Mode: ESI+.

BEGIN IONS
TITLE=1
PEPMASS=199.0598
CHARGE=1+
140.0466 100 C7H8O3+•
95.0495 42 C6H7O+ loss of C3H4O4
155.0700 32 C8H11O3+ loss of CO2
123.0440 24 C7H7O2+ loss of C2H4O3
128.9523 23
146.9612 18
181.0880 17
153.0928 14
93.0703 13 C7H9+ loss of C2H2O5
135.0821 12
154.0880 12
139.0755 12
99.0443 10 C5H7O2+ loss of C4H4O3
158.9613 10
84.9610 9
135.9451 9
142.0861 9
97.0662 9
100.0772 8
109.0650 8 C7H9O+ loss of C2H2O4
81.0704 8 C6H9+ loss of C3H2O5
86.0971 8
END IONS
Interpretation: [M+H]+ of C9H10O5; a weak lead is Syringic acid, COc1cc(C(=O)O)cc(OC)c1O or something close to it. Class: Benzene and substituted derivatives. This scan alone may not settle the call. (p = 0.50). Eluted at 1.1 min.
Chance of each structure for C9H10O5 [M+H]+: Syringic acid, COc1cc(C(=O)O)cc(OC)c1O 0.40; 3-Hydroxy-4,5-dimethoxybenzoic acid, COc1cc(C(=O)O)cc(O)c1OC 0.10; something else 0.50

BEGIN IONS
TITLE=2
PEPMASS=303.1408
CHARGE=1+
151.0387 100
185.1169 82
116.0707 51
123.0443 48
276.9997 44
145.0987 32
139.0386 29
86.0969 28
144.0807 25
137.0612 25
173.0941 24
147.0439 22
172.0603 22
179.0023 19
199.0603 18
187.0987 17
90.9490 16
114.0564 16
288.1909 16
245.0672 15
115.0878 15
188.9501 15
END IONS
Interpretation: Small ions: 144.0807 C10H10N+, 86.0969 C5H12N+. Often a marker: 86.0969 (leucine or isoleucine immonium); isomers are possible. Eluted at 1.1 min.

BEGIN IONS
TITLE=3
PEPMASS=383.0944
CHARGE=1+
383.0941 100 C15H20NaO10+ precursor
185.0420 22 C6H10NaO5+ loss of C9H10O5
221.0417 14 C9H10NaO5+ loss of C6H10O5
280.1794 6
140.0693 4
87.0450 2 C4H7O2+
120.0817 2
265.0070 2
136.0767 1
222.0482 1
110.0721 1
86.0613 1
131.9261 1
93.0664 1
128.0732 1
END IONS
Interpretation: Ion C15H20NaO10+, likely [M+Na]+ of C15H20O10; structure open. (p = 0.88). Eluted at 1.0 min.

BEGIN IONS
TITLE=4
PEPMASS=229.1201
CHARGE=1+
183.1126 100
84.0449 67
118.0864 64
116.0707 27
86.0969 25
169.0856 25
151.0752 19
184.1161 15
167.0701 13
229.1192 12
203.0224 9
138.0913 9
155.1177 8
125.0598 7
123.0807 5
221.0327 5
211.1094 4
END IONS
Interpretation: Small ions: 118.0864 C5H12NO2+, 116.0707 C5H10NO2+, 86.0969 C5H12N+, 84.0449 C4H6NO+. Often a marker: 86.0969 (leucine or isoleucine immonium), 84.0449 (glutamate or glutamine fragment); isomers are possible. Eluted at 0.9 min.

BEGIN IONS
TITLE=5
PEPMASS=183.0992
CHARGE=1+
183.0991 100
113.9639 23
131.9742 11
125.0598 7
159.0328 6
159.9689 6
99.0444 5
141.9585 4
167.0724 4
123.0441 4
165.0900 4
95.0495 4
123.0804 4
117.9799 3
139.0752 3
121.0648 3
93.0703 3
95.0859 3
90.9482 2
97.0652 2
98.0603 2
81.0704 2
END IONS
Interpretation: The ion is C6H11N6O+. Eluted at 0.9 min.

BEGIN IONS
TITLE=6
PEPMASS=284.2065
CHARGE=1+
239.1485 100 C10H23O6+ loss of C2H7N
89.0601 56 C4H9O2+ loss of C8H21NO4
133.0858 49
240.1519 13
177.1118 8
151.0962 5 C6H15O4+ loss of C6H15NO2
134.0893 4
END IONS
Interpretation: [M+NH4]+ of C12H26O6; best candidate, uncertain: 3,6,9,12,15-Pentaoxaheptadecan-1-ol, CCOCCOCCOCCOCCOCCO. Class: Organooxygen compounds. (p = 0.55). Eluted at 1.1 min.
Chance of each structure for C12H26O6 [M+NH4]+: 3,6,9,12,15-Pentaoxaheptadecan-1-ol, CCOCCOCCOCCOCCOCCO 0.55; something else 0.45

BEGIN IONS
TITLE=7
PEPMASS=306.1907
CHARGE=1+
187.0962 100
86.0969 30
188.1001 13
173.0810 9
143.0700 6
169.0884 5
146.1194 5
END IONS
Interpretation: Formula candidates: C14H28NO6+ (52% of fragment height). If C14H28NO6+: main product ions: 187.0962 C9H15O4+, 173.0810 C8H13O4+, 143.0700 C7H11O3+. Eluted at 1.1 min.

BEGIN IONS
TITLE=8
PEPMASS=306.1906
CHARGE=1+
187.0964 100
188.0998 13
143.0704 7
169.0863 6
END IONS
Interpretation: Formula candidates: C14H28NO6+ (48% of fragment height). Eluted at 1.0 min.

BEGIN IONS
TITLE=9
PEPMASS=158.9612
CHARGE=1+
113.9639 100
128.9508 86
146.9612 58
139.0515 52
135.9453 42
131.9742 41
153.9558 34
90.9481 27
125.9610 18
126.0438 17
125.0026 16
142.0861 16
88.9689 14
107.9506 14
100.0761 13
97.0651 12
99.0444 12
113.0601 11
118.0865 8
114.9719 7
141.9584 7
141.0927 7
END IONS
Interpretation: Reads as inorganic or metal-containing ion. (p = 0.80). Eluted at 0.9 min.

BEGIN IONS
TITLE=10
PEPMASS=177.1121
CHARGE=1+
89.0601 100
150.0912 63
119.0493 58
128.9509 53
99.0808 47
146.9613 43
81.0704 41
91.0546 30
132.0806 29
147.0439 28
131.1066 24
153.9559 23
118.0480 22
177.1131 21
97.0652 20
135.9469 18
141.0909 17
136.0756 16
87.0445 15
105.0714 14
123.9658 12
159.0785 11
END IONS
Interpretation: The ion is C8H17O4+. Some main peaks are unassigned, so the spectrum may be mixed. Eluted at 1.0 min.

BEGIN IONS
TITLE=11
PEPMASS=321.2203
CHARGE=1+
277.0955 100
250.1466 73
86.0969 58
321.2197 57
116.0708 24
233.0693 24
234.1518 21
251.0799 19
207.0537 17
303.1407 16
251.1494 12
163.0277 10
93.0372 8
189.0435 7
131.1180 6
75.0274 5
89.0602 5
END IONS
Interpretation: Small ions: 116.0708 C5H10NO2+, 89.0602 C4H9O2+, 86.0969 C5H12N+. Often a marker: 86.0969 (leucine or isoleucine immonium); isomers are possible. Eluted at 0.9 min.

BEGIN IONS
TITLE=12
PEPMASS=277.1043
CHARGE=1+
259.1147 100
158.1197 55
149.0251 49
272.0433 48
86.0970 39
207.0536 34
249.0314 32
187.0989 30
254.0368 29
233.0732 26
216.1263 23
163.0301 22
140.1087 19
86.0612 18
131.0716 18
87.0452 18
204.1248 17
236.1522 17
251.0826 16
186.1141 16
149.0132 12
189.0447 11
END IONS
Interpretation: Small ions: 86.0970 C5H12N+. Often a marker: 86.0970 (leucine or isoleucine immonium); isomers are possible. Eluted at 1.1 min.

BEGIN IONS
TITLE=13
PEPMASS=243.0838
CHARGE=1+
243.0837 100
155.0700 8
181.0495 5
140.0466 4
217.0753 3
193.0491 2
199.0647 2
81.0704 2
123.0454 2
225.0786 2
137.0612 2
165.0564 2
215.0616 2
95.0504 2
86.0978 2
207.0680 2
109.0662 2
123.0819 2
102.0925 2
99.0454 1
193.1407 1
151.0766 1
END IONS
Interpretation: Small ions: 81.0704 C6H9+. Eluted at 1.1 min.

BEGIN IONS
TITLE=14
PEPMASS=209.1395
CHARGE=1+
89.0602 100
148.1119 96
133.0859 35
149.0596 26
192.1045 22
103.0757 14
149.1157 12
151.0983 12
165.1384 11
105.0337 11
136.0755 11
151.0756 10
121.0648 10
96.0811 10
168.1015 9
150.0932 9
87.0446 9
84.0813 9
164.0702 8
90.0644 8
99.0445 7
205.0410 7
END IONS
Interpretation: Ion C9H21O5+, likely [M+H]+ of C9H20O5; structure open. Some main peaks are unassigned, so the spectrum may be mixed. Eluted at 1.1 min.

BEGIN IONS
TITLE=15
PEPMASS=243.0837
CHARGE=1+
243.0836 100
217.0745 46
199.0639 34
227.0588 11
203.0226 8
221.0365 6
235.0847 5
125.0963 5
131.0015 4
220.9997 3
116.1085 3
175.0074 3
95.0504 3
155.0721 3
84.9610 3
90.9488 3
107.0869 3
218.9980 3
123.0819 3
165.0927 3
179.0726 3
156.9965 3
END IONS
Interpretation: The ion is C9H16NaO6+. This ion alone may not settle the call. Eluted at 1.0 min.

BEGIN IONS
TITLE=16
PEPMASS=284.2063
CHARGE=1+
239.1486 100 C10H23O6+ loss of C2H7N
89.0602 58 C4H9O2+ loss of C8H21NO4
133.0859 52
240.1520 15
177.1120 9
151.0964 4 C6H15O4+ loss of C6H15NO2
195.1225 4 C8H19O5+ loss of C4H11NO
134.0892 4
END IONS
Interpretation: [M+NH4]+ of C12H26O6; best candidate, uncertain: 3,6,9,12,15-Pentaoxaheptadecan-1-ol, CCOCCOCCOCCOCCOCCO. Class: Organooxygen compounds. (p = 0.55). Eluted at 1.0 min.
Chance of each structure for C12H26O6 [M+NH4]+: 3,6,9,12,15-Pentaoxaheptadecan-1-ol, CCOCCOCCOCCOCCOCCO 0.55; something else 0.45

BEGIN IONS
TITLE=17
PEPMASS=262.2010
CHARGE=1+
86.0969 100 C5H12N+ loss of C8H16O4
262.2009 68 C13H28NO4+ precursor
146.1174 56 C7H16NO2+ loss of C6H12O2
87.1001 6
147.1210 5
END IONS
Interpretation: Ion C13H28NO4+, likely [M+H]+ of C13H27NO4; structure open. (p = 0.80). Eluted at 1.1 min.

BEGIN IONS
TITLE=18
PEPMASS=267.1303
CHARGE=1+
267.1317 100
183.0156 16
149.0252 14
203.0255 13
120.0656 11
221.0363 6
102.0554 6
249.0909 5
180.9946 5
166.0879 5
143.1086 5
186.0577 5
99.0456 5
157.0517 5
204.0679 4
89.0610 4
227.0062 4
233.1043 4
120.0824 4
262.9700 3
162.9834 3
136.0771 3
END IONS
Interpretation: Best ion formula, uncertain: C11H20N2NaO4+. This ion alone may not settle the call. Eluted at 1.0 min.

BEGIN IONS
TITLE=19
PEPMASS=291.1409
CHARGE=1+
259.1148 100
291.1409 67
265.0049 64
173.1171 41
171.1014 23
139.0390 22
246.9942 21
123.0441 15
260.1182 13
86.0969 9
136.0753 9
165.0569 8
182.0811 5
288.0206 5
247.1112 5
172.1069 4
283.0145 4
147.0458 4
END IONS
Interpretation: Probably not a sample metabolite as such: calcium adduct ion, CaC11H27N2O2S+. (p = 0.53). Eluted at 1.1 min.

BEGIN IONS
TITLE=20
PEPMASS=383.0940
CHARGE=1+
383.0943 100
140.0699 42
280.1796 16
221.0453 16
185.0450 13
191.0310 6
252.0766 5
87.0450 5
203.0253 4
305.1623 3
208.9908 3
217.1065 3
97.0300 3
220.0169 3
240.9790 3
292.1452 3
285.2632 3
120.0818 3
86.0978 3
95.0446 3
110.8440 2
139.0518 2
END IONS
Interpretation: Best ion formula, uncertain: C15H20NaO10+. Eluted at 0.9 min.

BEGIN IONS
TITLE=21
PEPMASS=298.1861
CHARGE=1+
89.0602 100 C4H9O2+
239.1483 83 C10H23O6+ loss of C2H5NO
133.0858 76
253.1285 55 C10H21O7+ loss of C2H7N
103.0404 35
87.0444 32 C4H7O2+
265.0056 27
207.1259 27 C12H17NO2+•
131.0721 21
182.1566 19
263.1154 17
235.1204 16
114.0929 16
107.0716 14
121.0868 10 C5H13O3+ loss of C7H15NO4
116.0721 8
246.9966 7
157.0511 7
240.0442 7
177.1142 6
281.1121 6
182.0015 6
END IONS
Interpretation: Best ion formula, uncertain: C12H28NO7+. (p = 0.59). Eluted at 1.0 min.

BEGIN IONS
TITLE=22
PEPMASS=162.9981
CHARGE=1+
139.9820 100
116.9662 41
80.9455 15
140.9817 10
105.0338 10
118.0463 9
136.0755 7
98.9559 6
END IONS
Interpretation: Reads as inorganic or metal-containing ion. (p = 0.80). Eluted at 1.0 min.

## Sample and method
Listed for the study as a whole: Homo sapiens, environmental samples
Mass spectrometer: Orbitrap (Q-Exactive)
Study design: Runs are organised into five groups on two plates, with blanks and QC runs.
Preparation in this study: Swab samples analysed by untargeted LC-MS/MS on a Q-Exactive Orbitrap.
Material: swab
